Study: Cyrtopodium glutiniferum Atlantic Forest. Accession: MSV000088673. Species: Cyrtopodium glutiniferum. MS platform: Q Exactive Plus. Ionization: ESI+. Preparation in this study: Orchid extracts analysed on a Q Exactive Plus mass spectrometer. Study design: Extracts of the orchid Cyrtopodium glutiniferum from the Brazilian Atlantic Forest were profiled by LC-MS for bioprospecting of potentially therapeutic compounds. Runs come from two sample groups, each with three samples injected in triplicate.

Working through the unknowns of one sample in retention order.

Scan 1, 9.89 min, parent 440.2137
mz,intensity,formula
197.0815,100,C10H13O4+
167.0708,32,C9H11O3+
70.0660,25,
198.0848,12,
229.1559,8,
86.0971,7,
279.1598,6,C16H23O4+
230.1602,5,
179.0715,5,C10H11O3+
93.0707,4,C7H9+
139.0758,4,C8H11O2+
137.0604,4,
71.0693,4,
147.0446,2,
Ion formula probably C18H34NO11+. Estimated probability 0.81.

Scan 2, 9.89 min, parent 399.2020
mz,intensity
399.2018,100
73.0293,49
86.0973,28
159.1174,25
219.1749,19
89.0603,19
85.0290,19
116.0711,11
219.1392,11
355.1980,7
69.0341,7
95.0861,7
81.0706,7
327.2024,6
Precursor loses C6H12O6 to 219.1392. Low-mass fragments fit 159.1174 C12H15+, 116.0711 C5H10NO2+, 95.0861 C7H11+, 89.0603 C4H9O2+, 86.0973 C5H12N+, 85.0290 C4H5O2+, 81.0706 C6H9+, 69.0341 C4H5O+. Possible markers: 89.0603 (polyethylene glycol unit), 86.0973 (leucine or isoleucine immonium).

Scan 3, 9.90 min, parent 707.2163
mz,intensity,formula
137.0602,100,C8H9O2+
247.0582,52,C11H12NaO5+
481.2004,39,
409.1107,34,
352.1572,29,
351.1546,28,
298.0894,21,
480.1961,20,
299.0926,11,C17H15O5+
410.1152,11,
301.1066,11,C15H18NaO5+
350.1319,11,C25H18O2+•
248.0616,8,
138.0635,8,
Likely formula C31H40O17 ([M+Na]+, ion C31H40NaO17+). A better scan would help confirm this. Estimated probability 0.82.

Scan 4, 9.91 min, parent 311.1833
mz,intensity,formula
125.0966,100,C8H13O+
293.2119,85,
275.2014,60,
81.0706,33,C6H9+
107.0862,30,C8H11+
93.0706,26,C7H9+
73.0293,23,C3H5O2+
83.0863,22,C6H11+
95.0862,22,C7H11+
67.0551,22,C5H7+
121.1017,21,C9H13+
95.0500,21,C6H7O+
294.2157,20,
79.0550,20,C6H7+
Ion formula probably C15H28NaO5+. Estimated probability 0.59.

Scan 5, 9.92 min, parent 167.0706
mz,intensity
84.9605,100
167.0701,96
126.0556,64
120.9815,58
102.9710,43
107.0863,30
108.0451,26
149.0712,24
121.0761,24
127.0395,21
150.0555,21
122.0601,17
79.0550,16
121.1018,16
Ion formula probably C9H11O3+. Possibly formed in the source. Much of the strong signal is not assigned to this ion.

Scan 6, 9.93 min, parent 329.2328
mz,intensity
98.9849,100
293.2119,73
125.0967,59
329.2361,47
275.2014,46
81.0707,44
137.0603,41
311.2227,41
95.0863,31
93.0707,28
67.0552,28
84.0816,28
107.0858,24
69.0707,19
Precursor loses H2O to 311.2227, 2 H2O to 293.2119, 3 H2O to 275.2014. Low-mass fragments fit 125.0967 C8H13O+, 107.0858 C8H11+, 95.0863 C7H11+, 93.0707 C7H9+, 84.0816 C5H10N+, 81.0707 C6H9+, 69.0707 C5H9+. Possible markers: 84.0816 (lysine or pipecolate immonium).

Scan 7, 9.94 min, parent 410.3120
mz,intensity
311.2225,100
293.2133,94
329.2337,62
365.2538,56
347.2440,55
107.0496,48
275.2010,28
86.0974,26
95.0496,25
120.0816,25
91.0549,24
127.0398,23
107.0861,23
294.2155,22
Low-mass fragments fit 127.0398 C6H7O3+, 120.0816 C8H10N+, 107.0861 C8H11+, 107.0496 C7H7O+, 95.0496 C6H7O+, 91.0549 C7H7+, 86.0974 C5H12N+. Possible markers: 120.0816 (phenylalanine immonium), 91.0549 (benzyl or tropylium), 86.0974 (leucine or isoleucine immonium).

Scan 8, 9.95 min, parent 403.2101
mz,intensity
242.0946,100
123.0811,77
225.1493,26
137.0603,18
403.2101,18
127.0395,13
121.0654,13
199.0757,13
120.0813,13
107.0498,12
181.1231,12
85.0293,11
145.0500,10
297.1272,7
Low-mass fragments fit 127.0395 C6H7O3+, 123.0811 C8H11O+, 121.0654 C8H9O+, 120.0813 C8H10N+, 107.0498 C7H7O+, 85.0293 C4H5O2+.

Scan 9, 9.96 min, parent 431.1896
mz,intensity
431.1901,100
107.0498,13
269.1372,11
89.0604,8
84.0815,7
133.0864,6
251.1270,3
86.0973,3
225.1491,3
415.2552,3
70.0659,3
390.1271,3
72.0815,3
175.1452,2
Precursor loses C6H10O5 to 269.1372, C6H12O6 to 251.1270. Low-mass fragments fit 133.0864 C6H13O3+, 107.0498 C7H7O+, 89.0604 C4H9O2+, 86.0973 C5H12N+, 84.0815 C5H10N+, 72.0815 C4H10N+, 70.0659 C4H8N+. Possible markers: 133.0864 (polyethylene glycol unit), 89.0604 (polyethylene glycol unit), 86.0973 (leucine or isoleucine immonium).

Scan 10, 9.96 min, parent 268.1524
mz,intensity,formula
268.1531,100,C12H23NNaO4+ (precursor)
251.1269,24,C12H20NaO4+
107.0500,23,C7H7O+
123.0810,21,C8H11O+
93.0705,20,C7H9+
81.0706,20,C6H9+
95.0861,18,C7H11+
89.0603,16,C4H9O2+
126.0916,15,C7H12NO+
125.0966,15,C8H13O+
73.0292,15,C3H5O2+
111.0812,15,C7H11O+
84.0814,15,C5H10N+
85.0654,14,C5H9O+
Likely formula C12H23NO4 ([M+Na]+, ion C12H23NNaO4+). This ion alone may not settle the call. Estimated probability 0.88.

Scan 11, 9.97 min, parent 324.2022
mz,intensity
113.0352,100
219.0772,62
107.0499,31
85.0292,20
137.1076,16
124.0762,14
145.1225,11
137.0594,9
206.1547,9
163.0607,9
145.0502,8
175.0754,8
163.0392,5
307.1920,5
Ion formula probably C14H30NO7+. This ion alone may not settle the call. Much of the strong signal is not assigned to this ion.

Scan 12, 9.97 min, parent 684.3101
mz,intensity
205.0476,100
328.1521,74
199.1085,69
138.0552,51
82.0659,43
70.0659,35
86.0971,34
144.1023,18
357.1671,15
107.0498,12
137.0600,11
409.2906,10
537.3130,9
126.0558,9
Low-mass fragments fit 144.1023 C7H14NO2+, 126.0558 C6H8NO2+, 107.0498 C7H7O+, 86.0971 C5H12N+, 82.0659 C5H8N+, 70.0659 C4H8N+. Possible markers: 86.0971 (leucine or isoleucine immonium), 70.0659 (proline immonium).

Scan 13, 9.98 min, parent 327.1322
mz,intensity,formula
327.1324,100,C16H20N2NaO4+ (precursor)
191.0559,27,C8H10NNaO3+•
98.9850,15,
132.0426,6,C6H7NNaO+
192.0592,3,
174.9926,3,
137.0601,3,C8H9O2+
204.0641,2,C9H11NNaO3+
251.0008,2,
89.0604,2,
190.0480,2,C8H9NNaO3+
163.0759,1,C10H11O2+
93.0704,1,C7H9+
221.0569,1,C10H9N2O4+
Ion formula probably C16H20N2NaO4+. Estimated probability 0.65.
Candidates for C16H20N2O4 [M+Na]+, with the chance of each: 22% Tomaymycin, CC=C1CC2C(OC)Nc3cc(O)c(OC)cc3C(=O)N2C1; 78% not listed

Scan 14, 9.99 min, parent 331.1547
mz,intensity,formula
137.0602,100,C8H9O2+
154.0868,20,
151.0760,13,C9H11O2+
98.9849,11,
287.1284,9,C17H19O4+
107.0498,8,C7H7O+
91.0550,7,C7H7+
119.0498,5,C8H7O+
189.0916,4,
227.1083,3,
313.1458,3,
255.1023,3,
163.0761,3,
161.0603,3,
Likely formula C19H22O5 ([M+H]+, ion C19H23O5+). Estimated probability 0.81.

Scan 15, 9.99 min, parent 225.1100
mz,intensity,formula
208.1334,100,
123.0810,80,C8H11O+
93.0708,59,C7H9+
99.0450,56,C5H7O2+
207.1133,54,
161.1084,51,
208.0968,49,
91.0552,47,C7H7+
109.0657,47,C7H9O+
81.0705,43,C6H9+
208.1701,42,
111.0446,42,C6H7O2+
71.0499,40,C4H7O+
107.0861,40,C8H11+
Ion formula probably C10H18NaO4+. This spectrum alone may not be enough to confirm it. Estimated probability 0.79.

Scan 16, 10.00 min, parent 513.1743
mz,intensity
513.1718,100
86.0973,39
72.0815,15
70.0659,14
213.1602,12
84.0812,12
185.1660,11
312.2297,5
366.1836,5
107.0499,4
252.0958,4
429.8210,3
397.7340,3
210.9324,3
Low-mass fragments fit 107.0499 C7H7O+, 86.0973 C5H12N+, 84.0812 C5H10N+, 72.0815 C4H10N+, 70.0659 C4H8N+. Possible markers: 86.0973 (leucine or isoleucine immonium), 84.0812 (lysine or pipecolate immonium), 70.0659 (proline immonium).

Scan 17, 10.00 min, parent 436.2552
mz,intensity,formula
135.1173,100,C10H15+
93.0706,57,C7H9+
95.0863,54,C7H11+
107.0863,46,C8H11+
149.0241,33,C8H5O3+
324.1905,30,
85.0292,24,C4H5O2+
127.0398,23,C6H7O3+
153.1281,23,C10H17O+
107.0499,19,C7H7O+
331.1776,17,C16H27O7+
105.0189,17,C3H5O4+
136.1206,12,
231.0508,11,C9H11O7+
Likely formula C20H34O9 ([M+NH4]+, ion C20H38NO9+). Estimated probability 0.82.

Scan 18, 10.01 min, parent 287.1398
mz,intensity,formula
136.0762,100,C8H10NO+
164.0712,97,C9H10NO2+
133.1018,44,C10H13+
109.1018,44,C8H13+
95.0864,41,C7H11+
269.2274,39,
107.0861,39,C8H11+
121.1016,37,C9H13+
81.0707,34,C6H9+
147.1174,29,C11H15+
159.1172,27,C12H15+
202.0869,27,C12H12NO2+
119.0862,26,C9H11+
123.1175,24,C9H15+
The ion is C16H19N2O3+. A better scan would help confirm this. Estimated probability 0.97.

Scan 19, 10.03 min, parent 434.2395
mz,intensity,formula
209.1179,100,C12H17O3+
84.0816,84,C5H10N+
434.2375,45,C20H36NO9+ (precursor)
181.0499,33,C9H9O4+
167.0709,27,C9H11O3+
86.0972,26,C5H12N+
209.0827,20,C11H13O4+
417.1537,17,
107.0498,14,C7H7O+
149.0602,14,C9H9O2+
72.0816,14,C4H10N+
93.0705,14,C7H9+
106.0503,14,C3H8NO3+
137.0601,14,C8H9O2+
Ion formula probably C20H36NO9+. This ion alone may not settle the call. Estimated probability 0.56.

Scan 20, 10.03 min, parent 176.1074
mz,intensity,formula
176.1073,100,C11H14NO+ (precursor)
145.0290,46,
93.0707,21,C7H9+
117.0342,20,C8H5O+
107.0862,19,C8H11+
149.0599,18,
91.0550,18,C7H7+
159.1174,16,
121.1020,15,C9H13+
149.1330,15,
134.0969,15,C9H12N+
105.0705,14,C8H9+
158.0823,13,
131.0861,12,C10H11+
Ion formula probably C11H14NO+. Estimated probability 0.82.

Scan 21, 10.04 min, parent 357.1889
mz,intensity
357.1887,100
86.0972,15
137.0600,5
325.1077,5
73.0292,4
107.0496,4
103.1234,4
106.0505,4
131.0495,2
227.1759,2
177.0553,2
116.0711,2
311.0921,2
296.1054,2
Low-mass fragments fit 131.0495 C9H7O+, 116.0711 C5H10NO2+, 107.0496 C7H7O+, 106.0505 C3H8NO3+, 103.1234 C5H15N2+, 86.0972 C5H12N+, 73.0292 C3H5O2+. Possible markers: 86.0972 (leucine or isoleucine immonium).

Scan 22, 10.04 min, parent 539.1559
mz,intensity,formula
539.1559,100,C28H27O11+ (precursor)
377.1031,61,C22H17O6+
362.0801,47,C21H14O6+•
378.1067,17,
363.0841,11,
334.0839,9,
239.1652,9,
137.0603,7,C8H9O2+
95.0865,7,C7H11+
257.1764,6,
345.0757,6,
317.0816,4,
375.0876,4,C22H15O6+
275.1862,3,
Ion formula probably C28H27O11+. Estimated probability 0.59.

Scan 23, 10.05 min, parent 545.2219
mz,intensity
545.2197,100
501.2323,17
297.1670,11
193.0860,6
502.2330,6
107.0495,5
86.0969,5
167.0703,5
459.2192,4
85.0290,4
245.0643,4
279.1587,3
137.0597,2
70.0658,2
Low-mass fragments fit 107.0495 C7H7O+, 86.0969 C5H12N+, 85.0290 C4H5O2+, 70.0658 C4H8N+. Possible markers: 86.0969 (leucine or isoleucine immonium).

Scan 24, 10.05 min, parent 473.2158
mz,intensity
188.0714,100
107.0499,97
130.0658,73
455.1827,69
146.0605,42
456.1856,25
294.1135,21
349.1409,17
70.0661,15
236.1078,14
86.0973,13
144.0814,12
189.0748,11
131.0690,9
Low-mass fragments fit 146.0605 C9H8NO+, 144.0814 C10H10N+, 130.0658 C9H8N+, 107.0499 C7H7O+, 86.0973 C5H12N+. Possible markers: 130.0658 (indole methylene).

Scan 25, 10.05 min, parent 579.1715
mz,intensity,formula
417.1198,100,C21H21O9+
313.0715,75,C17H13O6+
381.0982,50,C21H17O7+
418.1238,29,
107.0498,21,C7H7O+
283.0609,20,C16H11O5+
314.0749,17,
382.1008,13,
284.0682,13,
399.1089,12,C21H19O8+
337.0706,11,
297.0762,7,
363.0864,7,
343.0822,6,C18H15O7+
[M+H]+ of C27H30O14; probably CC1OC(Oc2cc(O)c3c(=O)cc(-c4ccc(O)cc4)oc3c2C2OC(CO)C(O)C(O)C2O)C(O)C(O)C1O or a near isomer. Likely class: Flavonoids. Estimated probability 0.89.

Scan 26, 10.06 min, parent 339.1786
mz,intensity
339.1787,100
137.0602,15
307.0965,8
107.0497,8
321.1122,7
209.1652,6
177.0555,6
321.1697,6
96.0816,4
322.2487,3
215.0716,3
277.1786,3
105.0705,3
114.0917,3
Precursor loses H2O to 321.1697. Low-mass fragments fit 114.0917 C6H12NO+, 107.0497 C7H7O+, 105.0705 C8H9+, 96.0816 C6H10N+.

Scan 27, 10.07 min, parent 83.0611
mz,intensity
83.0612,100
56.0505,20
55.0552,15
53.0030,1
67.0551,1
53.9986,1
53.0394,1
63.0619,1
Precursor loses HCN to 56.0505.

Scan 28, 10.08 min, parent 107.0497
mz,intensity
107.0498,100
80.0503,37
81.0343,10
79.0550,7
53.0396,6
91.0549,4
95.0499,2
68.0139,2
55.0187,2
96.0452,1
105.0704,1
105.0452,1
The ion is C7H7O+.

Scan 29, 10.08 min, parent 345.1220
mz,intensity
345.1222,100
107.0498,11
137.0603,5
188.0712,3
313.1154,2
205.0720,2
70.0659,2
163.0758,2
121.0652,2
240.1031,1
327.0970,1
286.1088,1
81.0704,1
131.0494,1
Low-mass fragments fit 121.0652 C8H9O+, 107.0498 C7H7O+, 81.0704 C6H9+, 70.0659 C4H8N+. Candidate ion formulas, none certain: C14H22N2O6P+, score 0.17.
